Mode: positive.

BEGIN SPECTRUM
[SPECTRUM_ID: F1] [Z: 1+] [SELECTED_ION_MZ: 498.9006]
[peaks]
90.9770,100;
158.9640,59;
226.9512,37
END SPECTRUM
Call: Probably not a sample metabolite as such: salt cluster ion, C7H3O10F6Na6+. Confidence 0.96. Retention time: 7.5 min.

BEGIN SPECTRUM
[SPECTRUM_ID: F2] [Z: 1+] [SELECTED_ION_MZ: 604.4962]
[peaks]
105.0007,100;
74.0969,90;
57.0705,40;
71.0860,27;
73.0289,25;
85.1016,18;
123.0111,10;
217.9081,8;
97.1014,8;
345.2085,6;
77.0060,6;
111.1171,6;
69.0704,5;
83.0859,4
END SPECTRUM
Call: Best ion formula, uncertain: C34H70NO5S+. Confidence 0.64. Retention time: 7.5 min.
Assigned peaks: m/z 123.0111 C3H7O3S+; m/z 111.1171 C8H15+; m/z 105.0007 C3H5O2S+; m/z 97.1014 C7H13+; m/z 85.1016 C6H13+; m/z 83.0859 C6H11+; m/z 77.0060 C2H5OS+; m/z 73.0289 C3H5O2+; m/z 71.0860 C5H11+; m/z 69.0704 C5H9+; m/z 57.0705 C4H9+

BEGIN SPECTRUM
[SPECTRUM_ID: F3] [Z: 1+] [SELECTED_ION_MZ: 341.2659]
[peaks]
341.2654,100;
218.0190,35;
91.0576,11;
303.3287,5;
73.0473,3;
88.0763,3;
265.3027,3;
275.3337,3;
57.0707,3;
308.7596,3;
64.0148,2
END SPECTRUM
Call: Ion formula C18H38NaO4+; adduct and structure open. This ion alone may not settle the call. Retention time: 7.5 min.

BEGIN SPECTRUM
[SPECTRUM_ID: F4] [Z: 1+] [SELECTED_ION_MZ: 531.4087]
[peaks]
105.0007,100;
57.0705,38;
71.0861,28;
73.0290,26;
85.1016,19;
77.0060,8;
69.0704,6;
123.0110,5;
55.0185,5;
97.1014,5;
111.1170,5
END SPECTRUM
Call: [M+H]+ of C30H58O5S; probably CCCCCCCCCCCCOC(=O)CCSCCC(=O)OCCCCCCC(O)CCCCC or a near isomer. Class: Carboxylic acids and derivatives. Confidence 0.87. Retention time: 7.5 min.
Assigned peaks: m/z 123.0110 C3H7O3S+; m/z 111.1170 C8H15+; m/z 105.0007 C3H5O2S+; m/z 97.1014 C7H13+; m/z 85.1016 C6H13+; m/z 77.0060 C2H5OS+; m/z 73.0290 C3H5O2+; m/z 71.0861 C5H11+; m/z 69.0704 C5H9+; m/z 57.0705 C4H9+; m/z 55.0185 C3H3O+
Chance of each structure for C30H58O5S [M+H]+: 30% Didodecyl 3,3'-sulphinylbispropionate, CCCCCCCCCCCCOC(=O)CC[S+]([O-])CCC(=O)OCCCCCCCCCCCC; 5% CCCCCCCCCCCCOC(=O)CCSCCC(=O)OCCCCCCC(O)CCCCC; 4% CCCCCCCCCCCCOC(=O)CCSCC(O)C(=O)OCCCCCCCCCCCC; 3% CC(C)CCCCCCCCCOC(=O)CC[S+]([O-])CCC(=O)OCCCCCCCCCC(C)C (in silico); 3% CCCCCCCCCCCCOC(=O)CCSCCC(=O)OCCCCCCCCCCCCO (in silico); 55% not listed

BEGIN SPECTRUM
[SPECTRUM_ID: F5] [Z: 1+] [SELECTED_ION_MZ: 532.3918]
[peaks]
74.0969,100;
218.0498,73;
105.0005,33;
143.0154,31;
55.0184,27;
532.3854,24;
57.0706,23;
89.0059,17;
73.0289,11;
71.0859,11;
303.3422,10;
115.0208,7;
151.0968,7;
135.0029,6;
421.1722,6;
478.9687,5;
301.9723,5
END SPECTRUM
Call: By mass alone: 151.0968 C6H15O4+, 74.0969 C4H12N+, 73.0289 C3H5O2+, 71.0859 C5H11+, 55.0184 C3H3O+. Formula: undetermined. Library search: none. Retention time: 7.5 min.

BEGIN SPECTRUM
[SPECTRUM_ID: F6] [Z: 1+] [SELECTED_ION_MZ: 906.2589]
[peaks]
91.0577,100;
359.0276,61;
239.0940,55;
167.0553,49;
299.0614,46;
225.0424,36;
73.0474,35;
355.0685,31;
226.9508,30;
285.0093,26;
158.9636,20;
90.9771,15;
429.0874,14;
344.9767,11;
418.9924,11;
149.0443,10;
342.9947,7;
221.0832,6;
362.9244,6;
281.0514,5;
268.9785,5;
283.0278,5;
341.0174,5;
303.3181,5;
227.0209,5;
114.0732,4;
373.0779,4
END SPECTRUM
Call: Reads as siloxane background ion. Confidence 0.95. Retention time: 7.5 min.

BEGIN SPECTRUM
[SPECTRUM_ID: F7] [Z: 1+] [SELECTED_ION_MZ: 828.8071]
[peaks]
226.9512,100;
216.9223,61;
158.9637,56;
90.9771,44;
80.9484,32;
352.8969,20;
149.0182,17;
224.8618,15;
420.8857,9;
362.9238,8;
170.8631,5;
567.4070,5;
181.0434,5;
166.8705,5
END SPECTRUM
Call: Probably not a sample metabolite as such: salt cluster ion, C11H11O22ClNa13+. Confidence 0.81. Retention time: 7.5 min.

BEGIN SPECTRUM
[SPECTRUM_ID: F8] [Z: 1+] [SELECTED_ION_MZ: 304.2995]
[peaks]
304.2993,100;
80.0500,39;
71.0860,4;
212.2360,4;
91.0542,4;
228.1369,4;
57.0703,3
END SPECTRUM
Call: Tentatively Benzododecinium, CCCCCCCCCCCC[N+](C)(C)Cc1ccccc1 or a related isomer (C21H38N, [M]+). Confidence 0.68. Retention time: 7.6 min.
Assigned peaks: m/z 304.2993 C21H38N+ (precursor); m/z 91.0542 C7H7+; m/z 80.0500 C5H6N+; m/z 71.0860 C5H11+; m/z 57.0703 C4H9+
Chance of each structure for C21H38N [M]+: 68% Benzododecinium, CCCCCCCCCCCC[N+](C)(C)Cc1ccccc1; 6% Cetylpyridinium, CCCCCCCCCCCCCCCC[n+]1ccccc1; 26% not listed

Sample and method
Sample origin: Escherichia coli
Instrument: Q Exactive HF
Preparation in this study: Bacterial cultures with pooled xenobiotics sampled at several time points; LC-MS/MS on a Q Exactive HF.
Time: time point 0
Method: Q Exactive HF
Study: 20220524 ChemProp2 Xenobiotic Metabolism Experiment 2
